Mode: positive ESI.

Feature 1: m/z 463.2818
ms2 = [(107.0842, 64, "C8H11+"), (109.0988, 79), (116.9994, 66), (135.1188, 62), (183.0417, 172, "C5H12O5P+"), (237.0823, 64), (319.2065, 62), (337.2727, 999, "C21H37O3+"), (338.2729, 174), (402.3607, 71)]
Call: Likely CCCCCC=CCC=CCCCCCCCC(=O)OCC(O)COP(=O)(O)OCC or a close isomer (C23H43O7P, [M+H]+). Class: Glycerophospholipids. Retention 483 s.
Candidates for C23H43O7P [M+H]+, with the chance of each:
0.72 CCCCCC=CCC=CCCCCCCCC(=O)OCC(O)COP(=O)(O)OCC
0.28 none of these

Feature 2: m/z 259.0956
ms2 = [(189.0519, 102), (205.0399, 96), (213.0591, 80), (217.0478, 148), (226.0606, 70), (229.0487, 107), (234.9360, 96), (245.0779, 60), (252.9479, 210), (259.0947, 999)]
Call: Ion formula probably C15H15O4+. Retention 489 s.

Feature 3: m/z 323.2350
ms2 = [(98.9837, 999, "H4O4P+"), (100.9875, 19), (113.1312, 102, "C8H17+"), (114.9596, 10), (116.9936, 137), (222.0338, 10), (281.0718, 16)]
Call: [M+H]+ of C16H35O4P; best candidate, uncertain: Bis(2-ethylhexyl) phosphate, CCCCC(CC)COP(=O)(O)OCC(CC)CCCC. Class: Organic phosphoric acids and derivatives. Retention 467 s.
Candidates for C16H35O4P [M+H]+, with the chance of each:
0.62 Bis(2-ethylhexyl) phosphate, CCCCC(CC)COP(=O)(O)OCC(CC)CCCC
0.38 none of these

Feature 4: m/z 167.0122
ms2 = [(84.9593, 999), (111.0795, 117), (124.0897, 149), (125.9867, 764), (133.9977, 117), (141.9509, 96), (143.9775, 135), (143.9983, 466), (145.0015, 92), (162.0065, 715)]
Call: Probably not a sample metabolite as such: calcium adduct ion, CaC5H7N2O2+. Retention 448 s.

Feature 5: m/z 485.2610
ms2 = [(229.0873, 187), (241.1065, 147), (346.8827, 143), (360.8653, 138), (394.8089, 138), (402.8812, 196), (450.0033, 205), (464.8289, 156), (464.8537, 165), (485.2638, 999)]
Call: Ion formula probably C23H43NaO7P+. A better scan would help confirm this. Some main peaks are unassigned, so the spectrum may be mixed. Retention 490 s.

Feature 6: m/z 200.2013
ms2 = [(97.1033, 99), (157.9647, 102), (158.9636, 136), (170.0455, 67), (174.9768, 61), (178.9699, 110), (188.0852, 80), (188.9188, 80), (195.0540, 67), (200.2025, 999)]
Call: Ion formula probably C12H26NO+. A better scan would help confirm this. Retention 499 s.

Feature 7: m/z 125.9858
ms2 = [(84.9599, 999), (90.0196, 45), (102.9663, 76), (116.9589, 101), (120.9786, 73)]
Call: Probably not a sample metabolite as such: calcium adduct ion, CaC3H4NO2+. A better scan would help confirm this. Retention 468 s.

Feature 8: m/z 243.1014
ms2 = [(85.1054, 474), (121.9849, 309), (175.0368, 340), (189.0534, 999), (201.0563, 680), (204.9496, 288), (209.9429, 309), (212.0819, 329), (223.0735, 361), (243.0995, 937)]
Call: Composition C15H15O3+; not identified further. Retention 439 s.

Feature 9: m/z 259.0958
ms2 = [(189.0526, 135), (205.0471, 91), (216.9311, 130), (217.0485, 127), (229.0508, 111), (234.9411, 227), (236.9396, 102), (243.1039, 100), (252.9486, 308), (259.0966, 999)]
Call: C15H15O4+; most likely C15H14O4 as [M+H]+. No structure assigned. Retention 457 s.

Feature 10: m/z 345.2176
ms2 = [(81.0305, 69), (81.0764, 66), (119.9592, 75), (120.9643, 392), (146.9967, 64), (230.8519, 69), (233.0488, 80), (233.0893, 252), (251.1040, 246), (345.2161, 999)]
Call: Composition C16H35NaO4P+; not identified further. A better scan would help confirm this. Retention 467 s.

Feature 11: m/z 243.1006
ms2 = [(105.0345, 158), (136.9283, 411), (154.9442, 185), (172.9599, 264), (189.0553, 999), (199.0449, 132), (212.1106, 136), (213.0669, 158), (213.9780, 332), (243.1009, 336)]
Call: Composition C15H15O3+; not identified further. A better scan would help confirm this. Some main peaks are unassigned, so the spectrum may be mixed. Retention 473 s.

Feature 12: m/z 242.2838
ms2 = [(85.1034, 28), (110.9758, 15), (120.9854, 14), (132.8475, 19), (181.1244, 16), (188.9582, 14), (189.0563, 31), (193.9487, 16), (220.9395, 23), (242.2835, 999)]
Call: Ion formula probably C16H36N+. Retention 440 s.

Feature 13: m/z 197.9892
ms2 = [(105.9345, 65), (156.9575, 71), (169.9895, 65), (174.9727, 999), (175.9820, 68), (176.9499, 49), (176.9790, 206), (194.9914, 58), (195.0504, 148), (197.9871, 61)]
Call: Reads as inorganic or metal-containing ion. Retention 443 s.

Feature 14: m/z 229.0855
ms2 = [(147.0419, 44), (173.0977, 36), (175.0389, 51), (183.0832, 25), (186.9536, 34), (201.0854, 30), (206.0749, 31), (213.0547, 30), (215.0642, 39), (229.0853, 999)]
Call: Composition C14H13O3+; not identified further. Retention 478 s.

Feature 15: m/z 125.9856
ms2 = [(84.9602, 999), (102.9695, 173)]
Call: Probably not a sample metabolite as such: calcium adduct ion, CaC3H4NO2+. A better scan would help confirm this. Retention 501 s.

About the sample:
Source: Citrus sinensis
Mass spectrometer: maXis 4G
Study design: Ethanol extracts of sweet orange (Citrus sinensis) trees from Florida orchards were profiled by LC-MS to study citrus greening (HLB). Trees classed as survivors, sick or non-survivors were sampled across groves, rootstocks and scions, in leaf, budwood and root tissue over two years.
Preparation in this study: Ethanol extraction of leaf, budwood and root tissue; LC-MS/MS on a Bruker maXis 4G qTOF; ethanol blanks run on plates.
Health: Survivor
Strain: Parson Brown scion
Disease rating: 1
Extract: ethanol
Genotype: rootstock Sour Orange
Setting: orchard grove
Material: Budwood
Project: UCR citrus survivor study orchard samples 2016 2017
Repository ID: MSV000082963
